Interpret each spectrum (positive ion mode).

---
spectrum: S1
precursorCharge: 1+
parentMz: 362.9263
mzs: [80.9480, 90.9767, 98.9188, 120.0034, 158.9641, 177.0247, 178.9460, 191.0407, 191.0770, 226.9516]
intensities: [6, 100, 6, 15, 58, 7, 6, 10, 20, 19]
Likely inorganic or metal-containing ion. Confidence 0.80. Retention time: 13 s.

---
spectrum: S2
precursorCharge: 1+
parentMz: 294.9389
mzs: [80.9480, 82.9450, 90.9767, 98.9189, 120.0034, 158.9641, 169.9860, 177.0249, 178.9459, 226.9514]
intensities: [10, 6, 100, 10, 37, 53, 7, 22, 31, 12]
Likely inorganic or metal-containing ion. Confidence 0.80. Retention time: 13 s.

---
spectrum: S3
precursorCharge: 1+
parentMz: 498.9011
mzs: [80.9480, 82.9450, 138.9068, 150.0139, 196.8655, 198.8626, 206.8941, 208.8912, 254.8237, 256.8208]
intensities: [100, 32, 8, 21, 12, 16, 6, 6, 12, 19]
Likely inorganic or metal-containing ion. Confidence 0.80. Retention time: 14 s.

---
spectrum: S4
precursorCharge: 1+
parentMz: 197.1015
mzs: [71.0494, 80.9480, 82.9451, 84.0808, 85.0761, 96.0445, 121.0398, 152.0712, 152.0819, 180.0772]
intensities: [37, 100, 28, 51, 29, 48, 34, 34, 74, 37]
Ion formula probably C6H14N4NaO2+. A better scan would help confirm this. Retention time: 19 s.

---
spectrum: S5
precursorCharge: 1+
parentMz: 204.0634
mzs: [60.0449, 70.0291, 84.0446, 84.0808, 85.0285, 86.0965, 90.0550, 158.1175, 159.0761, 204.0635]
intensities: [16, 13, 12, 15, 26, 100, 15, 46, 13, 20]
By mass alone: 90.0550 C3H8NO2+, 85.0285 C4H5O2+, 84.0808 C5H10N+, 70.0291 C3H4NO+, 60.0449 C2H6NO+. Retention time: 21 s.

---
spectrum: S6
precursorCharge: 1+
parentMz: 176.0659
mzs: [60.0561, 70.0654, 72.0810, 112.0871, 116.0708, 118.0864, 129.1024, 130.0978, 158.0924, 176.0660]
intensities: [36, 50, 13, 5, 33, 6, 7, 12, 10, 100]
Not annotated. Retention time: 21 s.

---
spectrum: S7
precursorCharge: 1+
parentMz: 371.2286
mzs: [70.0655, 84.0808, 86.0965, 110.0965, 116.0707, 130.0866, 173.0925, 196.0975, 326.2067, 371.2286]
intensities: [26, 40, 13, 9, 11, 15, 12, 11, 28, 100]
Mass differences fit CH3NO to 326.2067. By mass alone: 173.0925 C7H13N2O3+, 130.0866 C6H12NO2+, 86.0965 C5H12N+, 84.0808 C5H10N+, 70.0655 C4H8N+. Retention time: 22 s.

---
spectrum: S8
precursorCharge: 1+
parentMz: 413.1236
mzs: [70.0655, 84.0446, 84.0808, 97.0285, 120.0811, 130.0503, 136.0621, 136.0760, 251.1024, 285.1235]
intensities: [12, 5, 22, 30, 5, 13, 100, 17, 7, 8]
Ion C15H21N6O6S+, likely [M+H]+ of C15H20N6O6S; structure open. Confidence 0.87. Retention time: 29 s.
Possible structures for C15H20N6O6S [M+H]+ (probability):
- 0.16 CC(=O)NC(CSCC1OC(n2cnc3c(N)ncnc32)C(O)C1O)C(=O)O (in silico)
- 0.84 none of these

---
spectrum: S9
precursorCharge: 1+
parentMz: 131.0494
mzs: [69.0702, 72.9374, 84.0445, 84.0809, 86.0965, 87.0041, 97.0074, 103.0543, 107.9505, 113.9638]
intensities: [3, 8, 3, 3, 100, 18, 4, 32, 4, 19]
Mass differences fit CO to 103.0543. By mass alone: 103.0543 C8H7+. Retention time: 31 s.

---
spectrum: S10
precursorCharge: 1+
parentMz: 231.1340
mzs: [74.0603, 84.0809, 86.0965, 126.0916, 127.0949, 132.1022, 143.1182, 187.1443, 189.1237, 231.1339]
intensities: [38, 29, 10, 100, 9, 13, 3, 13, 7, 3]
Mass differences fit CO2 to 187.1443. Likely N,N'-Diacetyl-lysine, CC(=O)NCCCCC(NC(C)=O)C(=O)O (C10H18N2O4, [M+H]+). Class: Carboxylic acids and derivatives. Confidence 0.75. Retention time: 32 s.
Possible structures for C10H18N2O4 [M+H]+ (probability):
- 0.75 N,N'-Diacetyl-lysine, CC(=O)NCCCCC(NC(C)=O)C(=O)O
- 0.25 none of these

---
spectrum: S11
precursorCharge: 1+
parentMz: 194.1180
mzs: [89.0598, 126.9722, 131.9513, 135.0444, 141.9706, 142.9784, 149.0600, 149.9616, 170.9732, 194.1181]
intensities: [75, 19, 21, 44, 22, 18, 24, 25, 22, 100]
Mass differences fit C2H7N to 149.0600, C3H9N to 135.0444. Ion C11H16NO2+, likely [M+H]+ of C11H15NO2; structure open. Retention time: 64 s.

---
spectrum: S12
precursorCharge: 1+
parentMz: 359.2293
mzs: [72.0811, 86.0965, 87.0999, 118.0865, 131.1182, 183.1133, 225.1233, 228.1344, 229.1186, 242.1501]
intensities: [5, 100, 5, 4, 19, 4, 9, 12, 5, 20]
Tentatively Ile-Gln-Val, CCC(C)C(N)C(=O)NC(CCC(N)=O)C(=O)NC(C(=O)O)C(C)C or a related isomer (C16H30N4O5, [M+H]+). Class: Carboxylic acids and derivatives. Confidence 0.52. Retention time: 131 s.
Possible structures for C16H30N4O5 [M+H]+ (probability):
- 0.38 Ile-Gln-Val, CCC(C)C(N)C(=O)NC(CCC(N)=O)C(=O)NC(C(=O)O)C(C)C
- 0.11 Leu-Gln-Val, CC(C)CC(N)C(=O)NC(CCC(N)=O)C(=O)NC(C(=O)O)C(C)C
- 0.51 none of these

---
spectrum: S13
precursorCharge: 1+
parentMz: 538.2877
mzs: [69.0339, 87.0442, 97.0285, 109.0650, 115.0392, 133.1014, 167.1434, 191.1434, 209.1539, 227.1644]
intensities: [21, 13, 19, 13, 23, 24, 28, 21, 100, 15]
Ion C24H44NO12+, likely [M+NH4]+ of C24H40O12; structure open. Confidence 0.90. Retention time: 148 s.

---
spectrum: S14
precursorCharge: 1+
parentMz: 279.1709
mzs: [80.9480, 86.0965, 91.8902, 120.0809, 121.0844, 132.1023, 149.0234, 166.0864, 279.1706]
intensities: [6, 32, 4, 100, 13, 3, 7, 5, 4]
Tentatively H-Phe-Leu-OH, CC(C)CC(NC(=O)C(N)Cc1ccccc1)C(=O)O or a related isomer (C15H22N2O3, [M+H]+). Class: Carboxylic acids and derivatives. Confidence 0.54. Retention time: 154 s.

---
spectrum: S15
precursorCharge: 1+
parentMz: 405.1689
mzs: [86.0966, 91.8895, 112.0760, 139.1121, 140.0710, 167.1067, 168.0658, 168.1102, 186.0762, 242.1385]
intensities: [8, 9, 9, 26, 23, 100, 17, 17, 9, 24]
By mass alone: 168.0658 C8H10NO3+, 140.0710 C7H10NO2+, 139.1121 C9H15O+, 112.0760 C6H10NO+, 86.0966 C5H12N+. Ranked ion formulas (unconfirmed): C17H29N2O7S+ (score 0.38, explains 74%). Retention time: 159 s.

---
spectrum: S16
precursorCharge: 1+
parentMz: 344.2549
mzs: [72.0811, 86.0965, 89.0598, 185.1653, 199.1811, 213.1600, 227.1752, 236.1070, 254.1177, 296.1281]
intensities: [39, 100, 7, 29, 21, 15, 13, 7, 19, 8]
Ion C17H34N3O4+, likely [M+H]+ of C17H33N3O4; structure open. Class: Polypeptides. Confidence 0.90. Retention time: 162 s.

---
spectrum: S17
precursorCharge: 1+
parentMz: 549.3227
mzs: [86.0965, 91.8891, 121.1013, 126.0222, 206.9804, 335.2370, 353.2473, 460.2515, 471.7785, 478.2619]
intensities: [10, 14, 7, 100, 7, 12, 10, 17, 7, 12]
By mass alone: 121.1013 C9H13+, 86.0965 C5H12N+. Retention time: 167 s.

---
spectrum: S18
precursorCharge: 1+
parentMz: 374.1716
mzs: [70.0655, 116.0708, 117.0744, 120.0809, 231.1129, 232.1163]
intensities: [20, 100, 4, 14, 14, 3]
Tentatively O=C1CCC(C(=O)NC(Cc2ccccc2)C(=O)N2CCCC2C(=O)O)N1 or a related isomer (C19H23N3O5, [M+H]+). Confidence 0.60. Retention time: 169 s.
Possible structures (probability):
- 0.60 O=C1CCC(C(=O)NC(Cc2ccccc2)C(=O)N2CCCC2C(=O)O)N1 as [M+H]+
- 0.08 Glu-Phe-Pro, NC(CCC(=O)O)C(=O)NC(Cc1ccccc1)C(=O)N1CCCC1C(=O)O as [M+H-H2O]+
- 0.32 none of these

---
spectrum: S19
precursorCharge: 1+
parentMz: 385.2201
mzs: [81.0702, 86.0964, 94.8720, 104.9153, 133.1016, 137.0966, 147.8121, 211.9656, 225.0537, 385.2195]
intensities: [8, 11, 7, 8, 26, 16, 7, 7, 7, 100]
By mass alone: 137.0966 C9H13O+, 133.1016 C10H13+, 86.0964 C5H12N+, 81.0702 C6H9+. Retention time: 174 s.

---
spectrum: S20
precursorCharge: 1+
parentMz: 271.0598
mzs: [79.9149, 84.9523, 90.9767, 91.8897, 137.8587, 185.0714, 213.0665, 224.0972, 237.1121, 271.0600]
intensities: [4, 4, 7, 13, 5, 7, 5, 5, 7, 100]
Ion formula probably C15H11O5+. Possibly formed in the source. Retention time: 174 s.

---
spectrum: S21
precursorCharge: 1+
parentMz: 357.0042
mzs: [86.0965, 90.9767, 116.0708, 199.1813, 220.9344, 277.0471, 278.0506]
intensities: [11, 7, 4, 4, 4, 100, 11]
Mass differences fit SO3 to 277.0471. By mass alone: 86.0965 C5H12N+. Retention time: 179 s.

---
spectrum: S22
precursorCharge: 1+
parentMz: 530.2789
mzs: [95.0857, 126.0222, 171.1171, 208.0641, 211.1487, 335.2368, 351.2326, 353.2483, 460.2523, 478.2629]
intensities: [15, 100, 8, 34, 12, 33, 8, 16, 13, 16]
Ion formula probably C26H44NO8S+. Class: Steroids and steroid derivatives. Confidence 0.63. Retention time: 188 s.

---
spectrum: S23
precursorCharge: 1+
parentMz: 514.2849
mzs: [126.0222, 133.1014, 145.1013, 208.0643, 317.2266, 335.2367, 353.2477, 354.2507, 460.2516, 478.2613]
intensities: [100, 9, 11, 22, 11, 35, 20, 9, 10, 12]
Ion C26H44NO7S+, likely [M+H]+ of C26H43NO7S; structure open. Class: Steroids and steroid derivatives. Confidence 0.76. Retention time: 193 s.
Possible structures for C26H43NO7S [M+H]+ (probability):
- 0.11 7-oxo-taurodeoxycholate, CC(CCC(=O)NCCS(=O)(=O)O)C1CCC2C3C(=O)CC4CC(O)CCC4(C)C3CC(O)C12C
- 0.06 CC(CCC(=O)NCCS(=O)(=O)O)C1CCC2C3C(=O)C(O)C4CC(O)CCC4(C)C3CCC12C (in silico)
- 0.83 none of these

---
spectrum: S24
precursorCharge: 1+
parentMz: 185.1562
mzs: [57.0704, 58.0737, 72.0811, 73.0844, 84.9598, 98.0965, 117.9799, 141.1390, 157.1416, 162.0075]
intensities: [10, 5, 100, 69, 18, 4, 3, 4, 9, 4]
No confident match or formula. Retention time: 193 s.

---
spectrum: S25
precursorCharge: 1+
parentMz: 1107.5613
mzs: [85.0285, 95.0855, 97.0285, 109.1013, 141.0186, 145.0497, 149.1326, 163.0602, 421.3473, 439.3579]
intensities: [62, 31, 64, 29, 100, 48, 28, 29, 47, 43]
Tentatively CC1(C)CC2C3=CCC4C5(C)CCC(OC6OC(C(=O)O)C(O)C(O)C6OC6OC(CO)C(O)C(O)C6OC6OC(CO)C(O)C(O)C6O)C(C)(CO)C5CCC4(C)C3(C)CCC2(C)C(OC2OCC(O)C(O)C2O)C1O or a related isomer (C53H86O24, [M+H]+). Class: Prenol lipids. Confidence 0.53. Retention time: 194 s.
Possible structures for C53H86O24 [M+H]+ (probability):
- 0.30 Soyasaponin A2, CC1(C)CC2C3=CCC4C5(C)CCC(OC6OC(C(=O)O)C(O)C(O)C6OC6OC(CO)C(O)C(O)C6O)C(C)(CO)C5CCC4(C)C3(C)CCC2(C)C(OC2OCC(O)C(OC3OC(CO)C(O)C(O)C3O)C2O)C1O
- 0.12 CC1(C)CC2C3=CCC4C5(C)CCC(OC6OC(C(=O)O)C(O)C(O)C6OC6OC(CO)C(O)C(O)C6O)C(C)(CO)C5CCC4(C)C3(C)CCC2(C)C(OC2OCC(O)C(O)C2OC2OC(CO)C(O)C(O)C2O)C1O
- 0.06 CC1(C)CC2C3=CCC4C5(C)CCC(OC6OC(C(=O)O)C(O)C(O)C6OC6OC(CO)C(O)C(O)C6OC6OC(CO)C(O)C(O)C6O)C(C)(CO)C5CCC4(C)C3(C)CCC2(C)C(OC2OCC(O)C(O)C2O)C1O
- 0.06 CC1(C)CC(O)C2(CO)C(O)CC3(C)C(=CCC4C5(C)CCC(OC6OC(C(=O)O)C(O)C(OC7OCC(O)C(O)C7OC7OC(CO)C(O)C(O)C7O)C6OC6OC(CO)C(O)C(O)C6O)C(C)(C)C5CCC43C)C2C1
- 0.46 none of these

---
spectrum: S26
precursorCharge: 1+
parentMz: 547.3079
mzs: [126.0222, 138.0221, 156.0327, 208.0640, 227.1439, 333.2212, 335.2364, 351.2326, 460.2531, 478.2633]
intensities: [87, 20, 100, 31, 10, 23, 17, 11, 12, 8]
No annotation. Retention time: 197 s.

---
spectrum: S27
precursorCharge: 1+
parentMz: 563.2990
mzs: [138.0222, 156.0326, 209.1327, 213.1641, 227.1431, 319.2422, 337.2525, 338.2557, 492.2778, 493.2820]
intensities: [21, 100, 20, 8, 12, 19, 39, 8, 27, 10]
Tentatively CC(CCC(=O)NCC(=O)O)C1CCC2C3C(O)CC4CC(OS(=O)(=O)O)CCC4(C)C3CC(O)C12C or a related isomer (C26H43NO9S, [M+NH4]+). Class: Steroids and steroid derivatives. A better scan would help confirm this. Confidence 0.51. Retention time: 213 s.
Possible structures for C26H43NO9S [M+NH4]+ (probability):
- 0.22 CC(CCC(=O)NCC(=O)O)C1CCC2C3C(O)CC4CC(OS(=O)(=O)O)CCC4(C)C3CC(O)C12C
- 0.07 CC(CCC(=O)NCC(=O)O)C1CCC2C3C(OS(=O)(=O)O)CC4CC(O)CCC4(C)C3CC(O)C12C
- 0.71 none of these

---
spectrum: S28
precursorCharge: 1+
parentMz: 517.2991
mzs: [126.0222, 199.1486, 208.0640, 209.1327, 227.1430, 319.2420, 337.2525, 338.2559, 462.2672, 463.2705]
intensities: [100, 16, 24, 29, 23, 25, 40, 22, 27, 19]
Ion formula probably C22H41N6O8+. The call may need more than this one scan. Confidence 0.56. Retention time: 216 s.

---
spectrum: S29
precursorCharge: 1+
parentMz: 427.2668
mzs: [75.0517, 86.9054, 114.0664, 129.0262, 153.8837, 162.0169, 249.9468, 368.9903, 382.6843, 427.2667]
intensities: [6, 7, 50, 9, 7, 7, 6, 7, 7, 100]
Ion formula probably C21H40NaO7+. Another ion of the same compound would help confirm this. Retention time: 225 s.

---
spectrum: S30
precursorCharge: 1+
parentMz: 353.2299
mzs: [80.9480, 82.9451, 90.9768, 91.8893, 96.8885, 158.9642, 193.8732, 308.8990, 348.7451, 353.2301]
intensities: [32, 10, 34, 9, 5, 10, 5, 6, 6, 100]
Ion formula probably C18H34NaO5+. A better scan would help confirm this. Retention time: 244 s.

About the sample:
Organism: Mus musculus
Mass spectrometer: Q Exactive
Sample: material: feces; treatment: mono-colonized with Bifidobacterium adolescentis
Data set: Mono-Colonized GF Reporter Mice
